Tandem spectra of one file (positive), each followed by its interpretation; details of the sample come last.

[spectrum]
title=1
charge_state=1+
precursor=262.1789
(81.070 0.067) [C6H9+ (loss of C10H15NO2)]
(86.060 0.097) [C4H8NO+ (loss of C12H16O)]
(95.085 0.070) [C7H11+ (loss of C9H13NO2)]
(109.101 0.060) [C8H13+ (loss of C8H11NO2)]
(124.039 0.112) [C6H6NO2+ (loss of C10H18)]
(216.018 0.083)
(217.085 0.058)
(245.079 0.047)
(245.226 0.063)
(262.179 1.000) [C16H24NO2+ precursor]
Annotation: Ion formula probably C16H24NO2+. A better scan would help confirm this. It comes off at 1.9 min.

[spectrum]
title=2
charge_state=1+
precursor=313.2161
(91.054 0.159) [C7H7+]
(175.111 0.804) [C12H15O+ (loss of C9H14O)]
(187.112 0.133) [C13H15O+ (loss of C8H14O)]
(223.148 0.151) [C17H19+ (loss of C4H10O2)]
(227.142 1.000) [C16H19O+ (loss of C5H10O)]
(248.900 0.452)
(266.911 0.313)
(283.204 0.395) [C20H27O+ (loss of CH2O)]
(295.202 0.221)
(313.214 0.250) [C21H29O2+ precursor]
Annotation: Ion formula probably C21H29O2+. It comes off at 1.9 min.

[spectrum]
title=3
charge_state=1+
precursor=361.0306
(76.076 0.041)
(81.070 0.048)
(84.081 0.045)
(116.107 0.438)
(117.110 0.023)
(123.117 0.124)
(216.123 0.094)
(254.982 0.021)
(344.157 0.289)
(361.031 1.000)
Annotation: Low-mass fragments fit 116.107 C6H14NO+, 84.081 C5H10N+, 81.070 C6H9+, 76.076 C3H10NO+. It comes off at 1.9 min.

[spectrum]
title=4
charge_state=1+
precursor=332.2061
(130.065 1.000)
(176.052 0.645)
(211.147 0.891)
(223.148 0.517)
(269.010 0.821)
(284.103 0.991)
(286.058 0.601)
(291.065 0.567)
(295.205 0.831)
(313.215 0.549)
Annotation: Ion formula probably C16H30NO6+. A better scan would help confirm this. Much of the strong signal is not assigned to this ion. It comes off at 1.9 min.

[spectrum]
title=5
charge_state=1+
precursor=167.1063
(79.054 0.323) [C6H7+ (loss of C4H8O2)]
(81.070 0.136) [C6H9+ (loss of C4H6O2)]
(84.959 1.000)
(93.070 0.220) [C7H9+ (loss of C3H6O2)]
(102.970 0.254)
(120.981 0.144)
(121.101 0.436)
(125.059 0.320) [C7H9O2+ (loss of C3H6)]
(149.096 0.139) [C10H13O+ (loss of H2O)]
(167.106 0.498) [C10H15O2+ precursor]
Annotation: Likely formula C10H14O2 ([M+H]+, ion C10H15O2+). It comes off at 1.9 min.
Possible structures for C10H14O2 [M+H]+ (probability): Perillic acid, C=C(C)C1CC=C(C(=O)O)CC1 (0.20) | myrtenic acid, CC1(C)C2CC=C(C(=O)O)C1C2 (0.06) | not listed (0.74)

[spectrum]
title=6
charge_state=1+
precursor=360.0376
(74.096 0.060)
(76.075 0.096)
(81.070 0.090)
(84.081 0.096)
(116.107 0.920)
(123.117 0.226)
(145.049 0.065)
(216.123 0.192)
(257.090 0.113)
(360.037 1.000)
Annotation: Low-mass fragments fit 145.049 C6H9O4+, 116.107 C6H14NO+, 84.081 C5H10N+, 81.070 C6H9+, 76.075 C3H10NO+, 74.096 C4H12N+. It comes off at 2.0 min.

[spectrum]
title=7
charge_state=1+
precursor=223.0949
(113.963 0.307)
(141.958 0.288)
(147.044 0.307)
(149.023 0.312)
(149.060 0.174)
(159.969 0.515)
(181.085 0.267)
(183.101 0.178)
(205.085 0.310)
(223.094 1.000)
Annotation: Neutral losses: H2O to 205.085, C2H2O to 181.085. It comes off at 2.0 min.

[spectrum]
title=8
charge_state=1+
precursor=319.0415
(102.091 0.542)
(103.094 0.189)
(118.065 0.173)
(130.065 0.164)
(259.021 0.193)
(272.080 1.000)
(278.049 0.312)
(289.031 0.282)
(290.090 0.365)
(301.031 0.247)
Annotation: Neutral losses: H2O to 301.031, CH2O to 289.031, C2H4O2 to 259.021. Low-mass fragments fit 118.065 C8H8N+, 102.091 C5H12NO+. It comes off at 2.0 min.

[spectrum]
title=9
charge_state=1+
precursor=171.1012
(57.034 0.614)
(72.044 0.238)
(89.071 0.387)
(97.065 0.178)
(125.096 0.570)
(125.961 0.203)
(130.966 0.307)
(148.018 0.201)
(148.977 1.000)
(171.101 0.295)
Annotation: Likely formula C9H14O3 ([M+H]+, ion C9H15O3+). It comes off at 2.0 min.

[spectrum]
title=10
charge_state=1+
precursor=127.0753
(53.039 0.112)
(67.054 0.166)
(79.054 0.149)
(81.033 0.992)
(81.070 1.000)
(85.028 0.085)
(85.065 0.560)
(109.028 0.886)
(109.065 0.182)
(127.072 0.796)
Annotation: Neutral losses: H2O to 109.065, C2H2O to 85.065, CH2O2 to 81.070, C2H6O to 81.033. Low-mass fragments fit 109.065 C7H9O+, 85.065 C5H9O+, 85.028 C4H5O2+, 81.070 C6H9+, 81.033 C5H5O+, 79.054 C6H7+, 67.054 C5H7+, 53.039 C4H5+. It comes off at 2.0 min.

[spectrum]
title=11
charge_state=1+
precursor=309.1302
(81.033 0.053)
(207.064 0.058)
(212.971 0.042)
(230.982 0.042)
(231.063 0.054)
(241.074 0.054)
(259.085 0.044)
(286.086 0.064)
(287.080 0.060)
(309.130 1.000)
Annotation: Low-mass fragments fit 81.033 C5H5O+. It comes off at 2.0 min.

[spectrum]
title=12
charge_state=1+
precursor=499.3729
(116.107 0.373) [C6H14NO+]
(127.094 0.038)
(138.862 0.033)
(184.169 0.163) [C11H22NO+]
(202.108 0.045)
(302.196 0.048) [C15H28NO5+ (loss of C12H23NO)]
(415.454 0.052)
(468.283 0.038)
(499.373 1.000) [C27H51N2O6+ precursor]
Annotation: Ion formula probably C27H51N2O6+. It comes off at 2.0 min.
Possible structures for C27H50N2O6 [M+H]+ (probability): CCCON1C(C(C)C)CC(OC(=O)CC(=O)OC2CC(C(C)C)N(OC)C(C)(C)C2)CC1(C)C (0.12) | CCCON1C(C)(C)CC(OC(=O)CC(=O)OC2CC(C)(C)N(OCCC)C(C)(C)C2)CC1(C)C (0.08) | CC1(C)CC(OC(=O)CCCC(=O)OC2CC(C)(C)N(CCO)C(C)(C)C2)CC(C)(C)N1CCO (in silico) (0.03) | not listed (0.77)

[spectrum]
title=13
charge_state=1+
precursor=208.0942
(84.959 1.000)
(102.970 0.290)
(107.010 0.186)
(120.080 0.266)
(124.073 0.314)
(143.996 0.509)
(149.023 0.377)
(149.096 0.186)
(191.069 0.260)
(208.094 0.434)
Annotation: Composition C9H15NNaO3+; not identified further. This ion alone may not settle the call. It comes off at 2.1 min.

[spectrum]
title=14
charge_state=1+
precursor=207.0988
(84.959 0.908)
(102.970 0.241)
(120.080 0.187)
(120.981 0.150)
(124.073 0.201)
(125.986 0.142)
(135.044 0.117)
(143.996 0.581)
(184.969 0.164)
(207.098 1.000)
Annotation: Unassigned. It comes off at 2.1 min.

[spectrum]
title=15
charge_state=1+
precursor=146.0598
(91.054 0.075) [C7H7+ (loss of C2HNO)]
(100.112 0.042)
(103.054 0.042) [C8H7+ (loss of HNCO)]
(118.065 0.240) [C8H8N+ (loss of CO)]
(119.049 0.053) [C8H7O+ (loss of HCN)]
(119.085 0.044)
(122.019 0.268)
(124.015 0.042)
(128.049 0.085) [C9H6N+ (loss of H2O)]
(146.060 1.000) [C9H8NO+ precursor]
Annotation: Ion formula probably C9H8NO+. It comes off at 2.1 min.

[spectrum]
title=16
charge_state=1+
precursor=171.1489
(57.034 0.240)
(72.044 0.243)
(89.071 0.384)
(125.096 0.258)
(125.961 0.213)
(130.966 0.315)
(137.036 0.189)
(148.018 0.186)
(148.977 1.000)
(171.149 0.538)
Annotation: Ion formula probably C9H19N2O+. Much of the strong signal is not assigned to this ion. It comes off at 2.1 min.

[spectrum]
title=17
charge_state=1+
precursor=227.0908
(83.013 0.344) [C4H3O2+ (loss of C7H12O3)]
(90.976 0.327)
(153.054 0.378) [C8H9O3+ (loss of C3H6O2)]
(163.111 0.331)
(163.940 0.332)
(165.054 0.355) [C9H9O3+ (loss of C2H6O2)]
(167.070 1.000) [C9H11O3+ (loss of C2H4O2)]
(167.106 0.829)
(183.065 0.306) [C9H11O4+ (loss of C2H4O)]
(227.091 0.834) [C11H15O5+ precursor]
Annotation: Likely formula C11H14O5 ([M+H]+, ion C11H15O5+). A better scan would help confirm this. It comes off at 2.1 min.

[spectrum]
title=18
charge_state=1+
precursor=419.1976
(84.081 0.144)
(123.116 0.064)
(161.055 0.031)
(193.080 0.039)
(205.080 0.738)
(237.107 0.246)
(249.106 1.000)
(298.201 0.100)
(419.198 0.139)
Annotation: Low-mass fragments fit 84.081 C5H10N+. It comes off at 2.1 min.

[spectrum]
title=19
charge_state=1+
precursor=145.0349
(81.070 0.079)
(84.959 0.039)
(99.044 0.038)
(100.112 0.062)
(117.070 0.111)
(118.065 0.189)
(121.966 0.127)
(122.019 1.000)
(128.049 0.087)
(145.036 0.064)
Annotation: Unknown. It comes off at 2.1 min.

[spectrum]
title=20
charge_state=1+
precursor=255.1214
(57.070 0.632) [C4H9+ (loss of C9H10O5)]
(67.054 0.499) [C5H7+ (loss of C8H12O5)]
(69.070 0.542) [C5H9+ (loss of C8H10O5)]
(81.070 0.494) [C6H9+ (loss of C7H10O5)]
(95.049 0.994) [C6H7O+ (loss of C7H12O4)]
(95.085 0.510) [C7H11+ (loss of C6H8O5)]
(151.039 1.000) [C8H7O3+ (loss of C5H12O2)]
(177.102 0.833)
(237.074 0.589)
(237.122 0.482)
Annotation: Likely formula C13H18O5 ([M+H]+, ion C13H19O5+). A better scan would help confirm this. It comes off at 2.1 min.

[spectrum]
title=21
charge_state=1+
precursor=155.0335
(53.039 0.072) [C4H5+ (loss of C3H2O4)]
(72.937 0.176)
(81.033 0.327) [C5H5O+ (loss of C2H2O3)]
(90.947 0.093)
(109.028 1.000) [C6H5O2+ (loss of CH2O2)]
(113.963 0.438)
(127.039 0.370) [C6H7O3+ (loss of CO)]
(131.974 0.271)
(137.023 0.566) [C7H5O3+ (loss of H2O)]
(155.033 0.128) [C7H7O4+ precursor]
Annotation: Likely formula C7H6O4 ([M+H]+, ion C7H7O4+). It comes off at 2.1 min.

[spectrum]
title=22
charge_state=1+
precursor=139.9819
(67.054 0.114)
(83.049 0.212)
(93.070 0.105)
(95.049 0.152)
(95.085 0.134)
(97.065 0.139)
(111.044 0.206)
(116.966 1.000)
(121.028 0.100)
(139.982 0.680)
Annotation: No confident match or formula. It comes off at 2.2 min.

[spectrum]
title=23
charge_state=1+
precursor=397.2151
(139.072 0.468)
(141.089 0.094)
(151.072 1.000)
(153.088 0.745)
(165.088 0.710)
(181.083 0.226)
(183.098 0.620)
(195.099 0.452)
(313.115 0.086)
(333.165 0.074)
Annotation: No annotation. It comes off at 2.2 min.

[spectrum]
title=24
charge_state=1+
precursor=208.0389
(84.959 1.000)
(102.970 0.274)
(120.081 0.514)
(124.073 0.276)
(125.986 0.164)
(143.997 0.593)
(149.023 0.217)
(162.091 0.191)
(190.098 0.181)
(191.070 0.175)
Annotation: Reads as inorganic or metal-containing ion. A better scan would help confirm this. It comes off at 2.2 min.

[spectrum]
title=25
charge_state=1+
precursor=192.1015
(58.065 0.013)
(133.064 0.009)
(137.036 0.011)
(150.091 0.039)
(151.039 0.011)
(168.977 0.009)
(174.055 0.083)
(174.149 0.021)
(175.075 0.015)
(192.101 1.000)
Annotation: Composition C11H14NO2+; not identified further. A better scan would help confirm this. It comes off at 2.2 min.

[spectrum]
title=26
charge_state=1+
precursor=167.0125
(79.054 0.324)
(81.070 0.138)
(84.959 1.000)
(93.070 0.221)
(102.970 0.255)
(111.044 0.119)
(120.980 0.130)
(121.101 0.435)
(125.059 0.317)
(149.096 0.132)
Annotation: Likely calcium adduct ion: CaC5H7N2O2+. A better scan would help confirm this. It comes off at 2.2 min.

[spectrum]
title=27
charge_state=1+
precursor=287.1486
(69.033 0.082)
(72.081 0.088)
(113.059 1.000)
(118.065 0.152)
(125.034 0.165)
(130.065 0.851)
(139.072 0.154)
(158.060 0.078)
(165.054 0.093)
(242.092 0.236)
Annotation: Ion formula probably C14H23O6+. A better scan would help confirm this. Much of the strong signal is not assigned to this ion. It comes off at 2.2 min.

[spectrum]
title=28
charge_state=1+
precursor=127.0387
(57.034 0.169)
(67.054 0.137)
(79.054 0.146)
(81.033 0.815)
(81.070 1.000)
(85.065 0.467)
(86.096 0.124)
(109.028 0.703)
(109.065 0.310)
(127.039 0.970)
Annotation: Neutral losses: H2O to 109.028, CH2O2 to 81.033. Low-mass fragments fit 109.028 C6H5O2+, 81.033 C5H5O+, 79.054 C6H7+, 67.054 C5H7+, 57.034 C3H5O+. It comes off at 2.2 min.

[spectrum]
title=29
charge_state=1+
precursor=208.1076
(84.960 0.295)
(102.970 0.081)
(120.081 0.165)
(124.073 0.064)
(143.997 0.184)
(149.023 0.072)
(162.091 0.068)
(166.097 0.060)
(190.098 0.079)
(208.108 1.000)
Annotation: Ion formula probably C10H14N3O2+. The call may need more than this one scan. It comes off at 2.2 min.

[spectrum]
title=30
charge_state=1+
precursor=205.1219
(79.054 0.871) [C6H7+ (loss of C7H10O2)]
(93.070 0.509) [C7H9+ (loss of C6H8O2)]
(105.070 0.664) [C8H9+ (loss of C5H8O2)]
(117.070 0.473) [C9H9+ (loss of C4H8O2)]
(131.085 0.761) [C10H11+ (loss of C3H6O2)]
(145.101 0.615) [C11H13+ (loss of C2H4O2)]
(159.116 0.733) [C12H15+ (loss of CH2O2)]
(187.112 0.489) [C13H15O+ (loss of H2O)]
(188.034 0.938)
(205.121 1.000) [C13H17O2+ precursor]
Annotation: Composition C13H17O2+; not identified further. It comes off at 2.3 min.

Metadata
Organism: Alternaria
Instrument: Q Exactive
Preparation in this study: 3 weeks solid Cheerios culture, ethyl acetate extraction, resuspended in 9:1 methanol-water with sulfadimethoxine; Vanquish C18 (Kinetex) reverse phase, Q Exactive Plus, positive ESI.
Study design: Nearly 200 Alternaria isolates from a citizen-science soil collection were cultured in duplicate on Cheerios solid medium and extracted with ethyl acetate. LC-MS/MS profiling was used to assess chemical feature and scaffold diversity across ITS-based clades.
This injection: time: 3 weeks; material: fungal culture extract; method: C18 reverse phase, positive ESI, Q Exactive; extract: ethyl acetate
Data set: Chemical and Genetic Fungal Diversity
MassIVE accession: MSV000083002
